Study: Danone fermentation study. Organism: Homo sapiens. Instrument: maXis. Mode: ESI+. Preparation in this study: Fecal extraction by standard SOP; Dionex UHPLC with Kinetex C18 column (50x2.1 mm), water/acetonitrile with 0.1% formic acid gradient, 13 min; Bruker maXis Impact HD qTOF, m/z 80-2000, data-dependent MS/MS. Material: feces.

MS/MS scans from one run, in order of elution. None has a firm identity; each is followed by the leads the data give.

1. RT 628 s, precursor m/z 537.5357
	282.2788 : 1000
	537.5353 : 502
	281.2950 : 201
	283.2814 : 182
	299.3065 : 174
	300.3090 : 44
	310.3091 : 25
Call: [M+H]+ of C34H68N2O2; a weak lead is N-[2-(hexadecanoylamino)ethyl]hexadecanamide, CCCCCCCCCCCCCCCC(=O)NCCNC(=O)CCCCCCCCCCCCCCC or something close to it. Class: Fatty Acyls. (p = 0.68).
Candidates for C34H68N2O2 [M+H]+, with the chance of each: N-[2-(hexadecanoylamino)ethyl]hexadecanamide, CCCCCCCCCCCCCCCC(=O)NCCNC(=O)CCCCCCCCCCCCCCC, p=68%; something else, p=32%

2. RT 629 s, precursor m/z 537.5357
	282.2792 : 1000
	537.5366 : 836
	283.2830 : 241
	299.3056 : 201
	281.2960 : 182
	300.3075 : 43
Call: Fragments: 299.3056 C18H39N2O+, 282.2792 C18H36NO+. [M+H]+ of C34H68N2O2; a weak lead is N-[2-(hexadecanoylamino)ethyl]hexadecanamide, CCCCCCCCCCCCCCCC(=O)NCCNC(=O)CCCCCCCCCCCCCCC or something close to it. Class: Fatty Acyls. (p = 0.68).
Candidates for C34H68N2O2 [M+H]+, with the chance of each: N-[2-(hexadecanoylamino)ethyl]hexadecanamide, CCCCCCCCCCCCCCCC(=O)NCCNC(=O)CCCCCCCCCCCCCCC, p=68%; something else, p=32%

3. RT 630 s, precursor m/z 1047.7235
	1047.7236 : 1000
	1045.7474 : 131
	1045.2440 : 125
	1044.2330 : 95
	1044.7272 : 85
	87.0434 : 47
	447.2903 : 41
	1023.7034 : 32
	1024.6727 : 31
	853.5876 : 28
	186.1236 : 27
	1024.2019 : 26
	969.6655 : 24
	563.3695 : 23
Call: Low-mass fragments fit 87.0434 C4H7O2+.

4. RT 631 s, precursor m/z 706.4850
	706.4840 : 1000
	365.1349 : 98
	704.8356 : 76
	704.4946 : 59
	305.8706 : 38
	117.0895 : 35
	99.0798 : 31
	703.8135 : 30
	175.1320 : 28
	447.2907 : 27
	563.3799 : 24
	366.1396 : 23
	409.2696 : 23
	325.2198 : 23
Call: Low-mass fragments fit 99.0798 C6H11O+.

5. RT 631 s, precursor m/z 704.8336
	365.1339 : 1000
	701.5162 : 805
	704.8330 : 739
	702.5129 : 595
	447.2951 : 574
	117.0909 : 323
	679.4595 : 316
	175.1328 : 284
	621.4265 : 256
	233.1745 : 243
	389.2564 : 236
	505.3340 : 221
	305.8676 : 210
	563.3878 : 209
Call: Low-mass fragments fit 117.0909 C6H13O2+.

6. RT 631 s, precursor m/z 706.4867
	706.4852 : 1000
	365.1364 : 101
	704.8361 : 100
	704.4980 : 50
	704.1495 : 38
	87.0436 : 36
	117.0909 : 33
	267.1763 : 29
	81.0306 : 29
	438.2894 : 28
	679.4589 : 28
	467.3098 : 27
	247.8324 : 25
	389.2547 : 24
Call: Low-mass fragments fit 117.0909 C6H13O2+, 87.0436 C4H7O2+.

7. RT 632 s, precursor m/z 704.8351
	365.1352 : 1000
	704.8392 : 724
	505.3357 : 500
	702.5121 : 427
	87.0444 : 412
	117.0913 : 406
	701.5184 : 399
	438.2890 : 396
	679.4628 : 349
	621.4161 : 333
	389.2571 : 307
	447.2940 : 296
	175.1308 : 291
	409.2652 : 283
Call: Low-mass fragments fit 117.0913 C6H13O2+, 87.0444 C4H7O2+.

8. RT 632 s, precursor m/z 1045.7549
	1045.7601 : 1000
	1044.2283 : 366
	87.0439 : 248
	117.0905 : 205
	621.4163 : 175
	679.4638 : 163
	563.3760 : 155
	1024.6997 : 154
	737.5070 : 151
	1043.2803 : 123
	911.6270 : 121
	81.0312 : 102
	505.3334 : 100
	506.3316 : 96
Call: Low-mass fragments fit 117.0905 C6H13O2+, 87.0439 C4H7O2+.

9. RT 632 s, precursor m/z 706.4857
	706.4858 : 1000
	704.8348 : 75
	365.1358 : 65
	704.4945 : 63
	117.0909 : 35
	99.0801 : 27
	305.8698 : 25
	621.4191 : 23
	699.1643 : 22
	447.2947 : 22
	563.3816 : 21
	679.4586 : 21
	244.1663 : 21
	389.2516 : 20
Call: Low-mass fragments fit 117.0909 C6H13O2+, 99.0801 C6H11O+.

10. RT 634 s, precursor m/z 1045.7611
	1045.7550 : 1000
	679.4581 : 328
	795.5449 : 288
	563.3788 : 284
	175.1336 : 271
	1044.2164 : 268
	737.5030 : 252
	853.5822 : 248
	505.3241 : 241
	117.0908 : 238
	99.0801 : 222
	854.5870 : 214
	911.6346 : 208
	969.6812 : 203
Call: Low-mass fragments fit 117.0908 C6H13O2+, 99.0801 C6H11O+.

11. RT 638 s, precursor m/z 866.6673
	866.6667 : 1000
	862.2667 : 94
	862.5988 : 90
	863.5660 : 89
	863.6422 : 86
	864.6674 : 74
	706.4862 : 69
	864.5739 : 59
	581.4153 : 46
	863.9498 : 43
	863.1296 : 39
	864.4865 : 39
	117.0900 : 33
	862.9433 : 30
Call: Tentative composition C48H93NNaO10+. This ion alone may not settle the call.

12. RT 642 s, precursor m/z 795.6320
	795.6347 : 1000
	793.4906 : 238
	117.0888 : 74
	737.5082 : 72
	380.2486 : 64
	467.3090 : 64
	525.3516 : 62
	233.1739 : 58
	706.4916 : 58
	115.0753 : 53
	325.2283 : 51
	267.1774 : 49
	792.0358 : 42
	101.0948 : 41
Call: Low-mass fragments fit 115.0753 C6H11O2+.

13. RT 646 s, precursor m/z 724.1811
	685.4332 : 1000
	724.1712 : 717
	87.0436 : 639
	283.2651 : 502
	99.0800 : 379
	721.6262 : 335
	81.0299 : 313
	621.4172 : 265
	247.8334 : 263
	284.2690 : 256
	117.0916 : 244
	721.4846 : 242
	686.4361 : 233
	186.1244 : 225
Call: Low-mass fragments fit 99.0800 C6H11O+, 87.0436 C4H7O2+.

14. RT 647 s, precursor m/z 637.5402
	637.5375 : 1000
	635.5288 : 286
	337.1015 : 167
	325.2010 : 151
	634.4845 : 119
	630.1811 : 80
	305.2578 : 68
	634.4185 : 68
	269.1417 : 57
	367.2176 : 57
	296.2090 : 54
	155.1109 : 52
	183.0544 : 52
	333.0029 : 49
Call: Likely inorganic or metal-containing ion. A better scan would help confirm this. (p = 0.53)

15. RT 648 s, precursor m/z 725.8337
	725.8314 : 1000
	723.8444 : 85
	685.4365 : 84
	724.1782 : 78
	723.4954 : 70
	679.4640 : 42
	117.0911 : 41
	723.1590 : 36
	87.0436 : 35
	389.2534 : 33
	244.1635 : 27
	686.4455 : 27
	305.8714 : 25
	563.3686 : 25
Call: Low-mass fragments fit 117.0911 C6H13O2+, 87.0436 C4H7O2+.

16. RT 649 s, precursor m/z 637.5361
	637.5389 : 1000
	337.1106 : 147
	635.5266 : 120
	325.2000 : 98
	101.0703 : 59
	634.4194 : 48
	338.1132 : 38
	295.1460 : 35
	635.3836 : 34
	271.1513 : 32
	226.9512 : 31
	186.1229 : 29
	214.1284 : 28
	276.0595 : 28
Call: Likely inorganic or metal-containing ion. A better scan would help confirm this. (p = 0.74)

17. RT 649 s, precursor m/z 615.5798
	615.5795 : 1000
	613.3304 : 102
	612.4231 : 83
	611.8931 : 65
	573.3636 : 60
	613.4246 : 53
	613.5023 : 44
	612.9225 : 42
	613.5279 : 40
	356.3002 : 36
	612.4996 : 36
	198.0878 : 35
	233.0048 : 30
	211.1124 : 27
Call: Tentative composition C38H76N2NaO2+. This ion alone may not settle the call.

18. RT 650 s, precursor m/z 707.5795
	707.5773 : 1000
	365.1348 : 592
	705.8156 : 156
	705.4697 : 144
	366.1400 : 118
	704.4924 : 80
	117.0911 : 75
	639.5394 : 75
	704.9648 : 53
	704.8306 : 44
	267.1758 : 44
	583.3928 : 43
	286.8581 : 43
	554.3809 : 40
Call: Low-mass fragments fit 117.0911 C6H13O2+.

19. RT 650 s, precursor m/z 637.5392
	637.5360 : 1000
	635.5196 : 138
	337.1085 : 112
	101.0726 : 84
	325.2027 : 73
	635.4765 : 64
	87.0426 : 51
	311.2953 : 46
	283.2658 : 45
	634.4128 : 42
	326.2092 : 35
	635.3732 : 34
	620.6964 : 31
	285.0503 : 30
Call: Likely inorganic or metal-containing ion. A better scan would help confirm this. (p = 0.78)

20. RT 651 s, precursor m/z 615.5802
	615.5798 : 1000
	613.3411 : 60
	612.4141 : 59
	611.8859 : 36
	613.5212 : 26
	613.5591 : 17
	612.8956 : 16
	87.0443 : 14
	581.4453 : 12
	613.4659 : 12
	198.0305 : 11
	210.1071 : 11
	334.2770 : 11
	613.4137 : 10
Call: Tentative composition C38H76N2NaO2+. This ion alone may not settle the call.

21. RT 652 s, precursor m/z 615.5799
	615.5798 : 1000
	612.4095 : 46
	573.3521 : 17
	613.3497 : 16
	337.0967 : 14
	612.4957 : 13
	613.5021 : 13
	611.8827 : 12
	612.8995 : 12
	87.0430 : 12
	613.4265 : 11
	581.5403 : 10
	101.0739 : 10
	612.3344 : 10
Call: Tentative composition C38H76N2NaO2+. This ion alone may not settle the call.

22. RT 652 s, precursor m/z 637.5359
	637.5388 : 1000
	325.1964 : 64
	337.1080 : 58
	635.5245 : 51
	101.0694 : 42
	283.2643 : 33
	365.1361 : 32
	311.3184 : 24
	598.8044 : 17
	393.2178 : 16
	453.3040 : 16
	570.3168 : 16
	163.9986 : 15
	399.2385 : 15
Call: Likely inorganic or metal-containing ion. A better scan would help confirm this. (p = 0.76)

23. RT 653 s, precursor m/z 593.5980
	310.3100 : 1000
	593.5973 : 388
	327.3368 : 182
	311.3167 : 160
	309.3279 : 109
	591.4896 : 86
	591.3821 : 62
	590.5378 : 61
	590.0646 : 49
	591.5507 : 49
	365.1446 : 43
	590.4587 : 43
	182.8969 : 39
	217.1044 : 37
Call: [M+H]+ of C38H76N2O2; a weak lead is CCCCCCCCCCCCCCCCCC(=O)NCCNC(=O)CCCCCCCCCCCCCCCCC or something close to it. A better scan would help confirm this. (p = 0.62).
Candidates for C38H76N2O2 [M+H]+, with the chance of each: CCCCCCCCCCCCCCCCCC(=O)NCCNC(=O)CCCCCCCCCCCCCCCCC, p=62%; CC(C)CCCCCCCCCCCCCCC(=O)NCCNC(=O)CCCCCCCCCCCCCCC(C)C, p=5%; something else, p=33%

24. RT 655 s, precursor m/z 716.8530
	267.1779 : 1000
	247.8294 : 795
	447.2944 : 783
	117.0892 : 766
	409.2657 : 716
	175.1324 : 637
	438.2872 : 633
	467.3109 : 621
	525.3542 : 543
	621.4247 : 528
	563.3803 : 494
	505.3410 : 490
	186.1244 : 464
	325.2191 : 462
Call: Not annotated.

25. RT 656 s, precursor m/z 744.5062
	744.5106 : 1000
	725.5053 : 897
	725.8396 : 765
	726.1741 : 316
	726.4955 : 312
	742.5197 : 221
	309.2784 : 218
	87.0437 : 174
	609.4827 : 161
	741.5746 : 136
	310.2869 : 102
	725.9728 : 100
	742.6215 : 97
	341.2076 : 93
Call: Precursor loses H2O to 726.4955. Low-mass fragments fit 87.0437 C4H7O2+.

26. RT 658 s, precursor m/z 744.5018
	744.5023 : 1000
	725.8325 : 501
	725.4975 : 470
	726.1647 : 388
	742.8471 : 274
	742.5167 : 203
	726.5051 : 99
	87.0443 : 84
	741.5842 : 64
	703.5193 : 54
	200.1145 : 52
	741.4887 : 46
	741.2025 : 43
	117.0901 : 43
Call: Low-mass fragments fit 87.0443 C4H7O2+.

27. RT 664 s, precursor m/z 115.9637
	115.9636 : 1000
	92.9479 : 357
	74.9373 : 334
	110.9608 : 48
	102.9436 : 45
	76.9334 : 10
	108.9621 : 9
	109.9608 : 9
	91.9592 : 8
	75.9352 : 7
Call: Likely inorganic or metal-containing ion. (p = 0.80)

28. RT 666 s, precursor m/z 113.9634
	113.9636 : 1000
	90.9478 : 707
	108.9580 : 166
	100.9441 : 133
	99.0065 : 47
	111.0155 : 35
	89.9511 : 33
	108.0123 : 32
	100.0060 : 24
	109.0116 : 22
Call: Likely inorganic or metal-containing ion. (p = 0.80)

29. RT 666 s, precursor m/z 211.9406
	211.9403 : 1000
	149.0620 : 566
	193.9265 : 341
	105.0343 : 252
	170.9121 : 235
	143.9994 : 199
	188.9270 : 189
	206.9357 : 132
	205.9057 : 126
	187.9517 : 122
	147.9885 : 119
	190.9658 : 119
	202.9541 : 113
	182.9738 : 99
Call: Likely inorganic or metal-containing ion. (p = 0.65)
